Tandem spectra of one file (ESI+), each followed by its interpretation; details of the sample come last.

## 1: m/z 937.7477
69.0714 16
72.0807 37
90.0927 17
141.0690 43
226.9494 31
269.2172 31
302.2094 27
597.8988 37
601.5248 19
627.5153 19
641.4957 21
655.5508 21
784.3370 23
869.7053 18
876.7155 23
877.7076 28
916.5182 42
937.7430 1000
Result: Small ions: 141.0690 C11H9+, 72.0807 C4H10N+.

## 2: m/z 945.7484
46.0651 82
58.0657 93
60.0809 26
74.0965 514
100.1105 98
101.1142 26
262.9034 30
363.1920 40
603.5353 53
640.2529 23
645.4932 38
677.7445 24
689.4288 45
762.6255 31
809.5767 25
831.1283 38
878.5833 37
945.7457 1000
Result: Small ions: 74.0965 C4H12N+, 60.0809 C3H10N+, 58.0657 C3H8N+, 46.0651 C2H8N+.

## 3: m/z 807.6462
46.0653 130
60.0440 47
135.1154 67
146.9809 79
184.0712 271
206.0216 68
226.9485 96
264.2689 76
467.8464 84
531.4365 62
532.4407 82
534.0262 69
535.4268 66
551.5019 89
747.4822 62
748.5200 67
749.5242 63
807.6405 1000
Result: Small ions: 60.0440 C2H6NO+, 46.0653 C2H8N+.

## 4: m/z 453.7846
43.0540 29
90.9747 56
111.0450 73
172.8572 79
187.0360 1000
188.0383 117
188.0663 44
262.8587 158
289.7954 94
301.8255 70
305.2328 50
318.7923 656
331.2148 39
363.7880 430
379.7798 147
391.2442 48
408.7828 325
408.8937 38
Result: Reads as inorganic or metal-containing ion. Estimated probability 0.80.

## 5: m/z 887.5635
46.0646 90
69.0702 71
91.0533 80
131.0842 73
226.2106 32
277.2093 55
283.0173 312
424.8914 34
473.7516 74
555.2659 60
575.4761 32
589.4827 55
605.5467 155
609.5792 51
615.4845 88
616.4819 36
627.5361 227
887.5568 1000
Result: Small ions: 91.0533 C7H7+, 69.0702 C5H9+, 46.0646 C2H8N+.

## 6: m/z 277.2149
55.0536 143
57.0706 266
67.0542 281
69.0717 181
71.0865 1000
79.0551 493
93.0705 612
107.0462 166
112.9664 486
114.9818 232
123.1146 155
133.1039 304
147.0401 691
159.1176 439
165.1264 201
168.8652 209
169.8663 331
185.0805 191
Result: Main product ions: 93.0705 C7H9+, 79.0551 C6H7+. Likely formula C18H28O2 ([M+H]+, ion C18H29O2+).

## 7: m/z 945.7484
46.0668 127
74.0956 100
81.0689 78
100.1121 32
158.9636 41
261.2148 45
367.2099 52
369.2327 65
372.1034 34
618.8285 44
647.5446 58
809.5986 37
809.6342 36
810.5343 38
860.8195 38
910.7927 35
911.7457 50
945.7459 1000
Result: Small ions: 100.1121 C6H14N+, 81.0689 C6H9+, 74.0956 C4H12N+.

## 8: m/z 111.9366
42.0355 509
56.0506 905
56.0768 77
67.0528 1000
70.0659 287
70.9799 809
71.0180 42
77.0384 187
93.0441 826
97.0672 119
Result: Unassigned.

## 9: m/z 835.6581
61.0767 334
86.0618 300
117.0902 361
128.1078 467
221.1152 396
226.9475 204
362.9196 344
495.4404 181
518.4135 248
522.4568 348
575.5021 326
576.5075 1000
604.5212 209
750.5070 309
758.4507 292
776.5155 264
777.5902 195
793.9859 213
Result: Small ions: 61.0767 C2H9N2+.

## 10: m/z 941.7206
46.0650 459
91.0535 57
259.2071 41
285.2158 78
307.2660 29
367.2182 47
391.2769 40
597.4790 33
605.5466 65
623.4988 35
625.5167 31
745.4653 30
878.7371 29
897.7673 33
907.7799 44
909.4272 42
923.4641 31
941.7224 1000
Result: Small ions: 91.0535 C7H7+, 46.0650 C2H8N+.

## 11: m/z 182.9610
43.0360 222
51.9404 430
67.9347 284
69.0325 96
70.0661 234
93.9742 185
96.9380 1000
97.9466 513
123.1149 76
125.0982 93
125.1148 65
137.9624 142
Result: Reads as inorganic or metal-containing ion. Estimated probability 0.80.

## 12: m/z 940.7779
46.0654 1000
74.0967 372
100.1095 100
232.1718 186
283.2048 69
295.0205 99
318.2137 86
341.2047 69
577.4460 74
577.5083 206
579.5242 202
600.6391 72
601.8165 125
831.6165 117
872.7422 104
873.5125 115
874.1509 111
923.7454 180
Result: Small ions: 74.0967 C4H12N+, 46.0654 C2H8N+.

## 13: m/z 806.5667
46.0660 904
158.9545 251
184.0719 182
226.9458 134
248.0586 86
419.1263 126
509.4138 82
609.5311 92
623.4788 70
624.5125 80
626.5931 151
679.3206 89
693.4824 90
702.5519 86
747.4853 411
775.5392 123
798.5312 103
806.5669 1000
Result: Tentative composition C46H81NO8P+. This spectrum alone may not be enough to confirm it. Estimated probability 0.59.

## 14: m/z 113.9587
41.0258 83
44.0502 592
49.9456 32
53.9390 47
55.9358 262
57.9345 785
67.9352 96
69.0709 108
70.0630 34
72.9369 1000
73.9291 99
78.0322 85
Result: Reads as inorganic or metal-containing ion. Estimated probability 0.80.

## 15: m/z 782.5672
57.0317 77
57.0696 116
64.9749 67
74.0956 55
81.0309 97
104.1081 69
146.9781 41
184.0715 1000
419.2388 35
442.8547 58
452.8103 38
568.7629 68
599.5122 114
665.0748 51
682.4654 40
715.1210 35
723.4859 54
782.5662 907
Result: Main product ions: 74.0956 C4H12N+, 57.0696 C4H9+. Tentative composition C44H81NO8P+.

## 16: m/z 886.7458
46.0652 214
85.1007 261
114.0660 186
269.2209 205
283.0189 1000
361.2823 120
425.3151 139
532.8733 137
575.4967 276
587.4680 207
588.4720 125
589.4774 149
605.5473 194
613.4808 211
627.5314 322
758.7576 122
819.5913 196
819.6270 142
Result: Small ions: 114.0660 C4H8N3O+, 85.1007 C6H13+, 46.0652 C2H8N+.

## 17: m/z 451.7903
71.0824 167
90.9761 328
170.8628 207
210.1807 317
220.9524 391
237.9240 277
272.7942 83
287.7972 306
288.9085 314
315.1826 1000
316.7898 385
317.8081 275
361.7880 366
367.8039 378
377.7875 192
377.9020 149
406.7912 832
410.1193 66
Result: Reads as inorganic or metal-containing ion. Estimated probability 0.65.

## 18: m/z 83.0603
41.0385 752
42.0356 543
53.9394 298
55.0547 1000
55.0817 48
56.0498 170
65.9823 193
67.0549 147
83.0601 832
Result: Tentative composition C4H7N2+. This spectrum alone may not be enough to confirm it.

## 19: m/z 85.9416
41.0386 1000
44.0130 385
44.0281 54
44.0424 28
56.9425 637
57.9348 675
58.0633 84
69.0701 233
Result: No confident match or formula.

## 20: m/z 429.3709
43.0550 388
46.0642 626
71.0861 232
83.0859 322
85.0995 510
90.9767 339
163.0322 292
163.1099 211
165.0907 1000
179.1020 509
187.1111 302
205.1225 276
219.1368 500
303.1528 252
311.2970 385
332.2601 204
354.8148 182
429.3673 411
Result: Fragments: 219.1368 C14H19O2+, 165.0907 C10H13O2+, 83.0859 C6H11+, 43.0550 C3H7+. Tentative composition C29H49O2+.

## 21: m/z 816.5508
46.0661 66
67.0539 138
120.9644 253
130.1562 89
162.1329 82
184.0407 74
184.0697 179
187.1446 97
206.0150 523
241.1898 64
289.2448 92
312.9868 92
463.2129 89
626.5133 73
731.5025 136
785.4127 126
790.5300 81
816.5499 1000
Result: Fragment formulas: 67.0539 C5H7+, 46.0661 C2H8N+. Tentative composition C47H79NO8P+.

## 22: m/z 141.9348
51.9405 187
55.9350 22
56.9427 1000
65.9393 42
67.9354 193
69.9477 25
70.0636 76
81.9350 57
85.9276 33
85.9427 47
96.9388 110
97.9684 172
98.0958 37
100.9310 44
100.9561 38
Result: Reads as inorganic or metal-containing ion. Estimated probability 0.80.

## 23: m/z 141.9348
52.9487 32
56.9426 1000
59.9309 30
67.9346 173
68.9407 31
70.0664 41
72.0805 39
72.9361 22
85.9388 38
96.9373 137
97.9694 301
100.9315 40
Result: Reads as inorganic or metal-containing ion. Estimated probability 0.80.

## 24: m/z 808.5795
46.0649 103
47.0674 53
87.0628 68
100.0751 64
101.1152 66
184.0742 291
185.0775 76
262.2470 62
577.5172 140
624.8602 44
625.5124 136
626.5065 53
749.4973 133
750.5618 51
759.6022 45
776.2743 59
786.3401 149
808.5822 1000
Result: Small ions: 46.0649 C2H8N+.

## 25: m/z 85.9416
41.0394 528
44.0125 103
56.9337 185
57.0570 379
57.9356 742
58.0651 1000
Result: No confident match or formula.

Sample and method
Organism or sample type: Homo sapiens
MS platform: 6545 Q-TOF LC/MS
Study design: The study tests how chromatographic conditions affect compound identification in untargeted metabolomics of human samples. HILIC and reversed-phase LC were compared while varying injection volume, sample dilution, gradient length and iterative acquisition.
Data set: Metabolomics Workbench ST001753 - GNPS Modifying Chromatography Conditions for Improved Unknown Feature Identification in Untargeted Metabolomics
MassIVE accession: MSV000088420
